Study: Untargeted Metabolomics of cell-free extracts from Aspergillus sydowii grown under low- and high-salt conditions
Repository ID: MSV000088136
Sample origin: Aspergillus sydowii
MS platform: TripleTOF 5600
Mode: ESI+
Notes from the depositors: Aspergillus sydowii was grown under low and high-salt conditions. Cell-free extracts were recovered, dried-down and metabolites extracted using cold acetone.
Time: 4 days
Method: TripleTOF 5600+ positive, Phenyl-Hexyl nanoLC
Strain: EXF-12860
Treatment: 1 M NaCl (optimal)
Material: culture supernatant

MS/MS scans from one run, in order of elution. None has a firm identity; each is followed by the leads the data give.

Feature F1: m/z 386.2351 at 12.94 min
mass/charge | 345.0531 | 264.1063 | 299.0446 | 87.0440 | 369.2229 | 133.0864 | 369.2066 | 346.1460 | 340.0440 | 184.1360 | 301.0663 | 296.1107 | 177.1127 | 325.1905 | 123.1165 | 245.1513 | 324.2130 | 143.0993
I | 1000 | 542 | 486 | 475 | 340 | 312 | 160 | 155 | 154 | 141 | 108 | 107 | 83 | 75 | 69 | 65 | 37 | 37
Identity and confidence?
Neutral losses: NH3 to 369.2066. Fragments with one fitting formula: 87.0440 C4H7O2+.

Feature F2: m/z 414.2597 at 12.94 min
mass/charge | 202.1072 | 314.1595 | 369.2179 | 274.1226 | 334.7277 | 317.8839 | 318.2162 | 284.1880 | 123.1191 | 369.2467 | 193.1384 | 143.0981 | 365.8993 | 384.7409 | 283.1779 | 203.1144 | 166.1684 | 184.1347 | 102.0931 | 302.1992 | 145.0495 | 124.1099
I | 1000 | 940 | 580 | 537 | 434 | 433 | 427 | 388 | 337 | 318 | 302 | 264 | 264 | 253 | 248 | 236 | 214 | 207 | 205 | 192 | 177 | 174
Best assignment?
Fragments with one fitting formula: 102.0931 C5H12NO+.

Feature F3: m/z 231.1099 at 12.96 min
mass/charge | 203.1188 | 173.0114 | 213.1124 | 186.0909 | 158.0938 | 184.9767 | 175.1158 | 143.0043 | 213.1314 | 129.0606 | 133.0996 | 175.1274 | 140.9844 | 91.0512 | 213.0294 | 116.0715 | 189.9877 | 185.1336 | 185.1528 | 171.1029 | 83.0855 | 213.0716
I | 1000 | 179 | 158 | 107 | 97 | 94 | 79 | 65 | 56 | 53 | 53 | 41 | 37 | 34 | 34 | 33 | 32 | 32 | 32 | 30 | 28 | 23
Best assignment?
Formula candidates: C13H15N2O2+ (score 0.11, explains 37%).

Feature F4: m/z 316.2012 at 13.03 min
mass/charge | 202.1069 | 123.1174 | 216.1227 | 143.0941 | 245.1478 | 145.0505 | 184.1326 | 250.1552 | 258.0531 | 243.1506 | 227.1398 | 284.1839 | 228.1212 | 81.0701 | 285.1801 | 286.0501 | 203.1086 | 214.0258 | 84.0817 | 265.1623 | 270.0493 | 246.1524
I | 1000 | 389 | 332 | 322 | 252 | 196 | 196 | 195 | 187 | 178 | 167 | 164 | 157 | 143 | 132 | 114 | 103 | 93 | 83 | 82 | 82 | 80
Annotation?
Fragments with one fitting formula: 123.1174 C9H15+, 84.0817 C5H10N+.

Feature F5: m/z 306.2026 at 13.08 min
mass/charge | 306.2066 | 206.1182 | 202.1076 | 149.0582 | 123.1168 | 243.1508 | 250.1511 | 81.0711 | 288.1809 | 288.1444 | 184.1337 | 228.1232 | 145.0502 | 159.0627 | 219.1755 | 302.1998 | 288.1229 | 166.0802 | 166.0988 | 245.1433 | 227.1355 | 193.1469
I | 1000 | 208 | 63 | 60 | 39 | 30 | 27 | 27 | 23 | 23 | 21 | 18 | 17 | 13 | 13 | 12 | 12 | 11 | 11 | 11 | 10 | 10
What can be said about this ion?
Fragments with one fitting formula: 81.0711 C6H9+. Formula candidates: C13H28N3O5+ (score 0.11, explains 69%).

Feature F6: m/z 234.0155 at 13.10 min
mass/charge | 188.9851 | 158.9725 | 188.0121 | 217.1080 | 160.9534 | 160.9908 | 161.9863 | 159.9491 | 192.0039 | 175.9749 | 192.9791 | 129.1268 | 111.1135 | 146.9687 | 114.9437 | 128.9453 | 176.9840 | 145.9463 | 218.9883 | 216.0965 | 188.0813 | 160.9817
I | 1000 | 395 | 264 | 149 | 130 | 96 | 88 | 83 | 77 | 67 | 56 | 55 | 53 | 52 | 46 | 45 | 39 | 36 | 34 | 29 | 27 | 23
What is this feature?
Likely inorganic or metal-containing ion.

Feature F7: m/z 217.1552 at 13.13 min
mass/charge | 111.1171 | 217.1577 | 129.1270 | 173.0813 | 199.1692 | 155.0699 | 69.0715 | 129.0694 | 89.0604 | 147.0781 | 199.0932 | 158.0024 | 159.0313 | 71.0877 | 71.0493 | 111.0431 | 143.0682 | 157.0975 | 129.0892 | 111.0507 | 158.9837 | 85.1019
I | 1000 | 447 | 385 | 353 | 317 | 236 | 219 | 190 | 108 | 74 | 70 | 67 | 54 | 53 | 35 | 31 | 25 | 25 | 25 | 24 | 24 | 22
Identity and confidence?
Fragments with one fitting formula: 111.1171 C8H15+, 89.0604 C4H9O2+, 69.0715 C5H9+.

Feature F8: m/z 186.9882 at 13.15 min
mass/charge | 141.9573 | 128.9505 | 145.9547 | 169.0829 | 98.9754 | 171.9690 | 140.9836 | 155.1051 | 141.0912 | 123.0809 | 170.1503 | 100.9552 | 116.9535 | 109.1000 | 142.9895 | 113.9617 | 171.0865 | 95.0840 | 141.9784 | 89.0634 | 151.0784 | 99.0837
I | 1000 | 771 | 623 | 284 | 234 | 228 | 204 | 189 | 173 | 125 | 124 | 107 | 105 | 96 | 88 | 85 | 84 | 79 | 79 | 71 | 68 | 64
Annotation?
Likely inorganic or metal-containing ion.
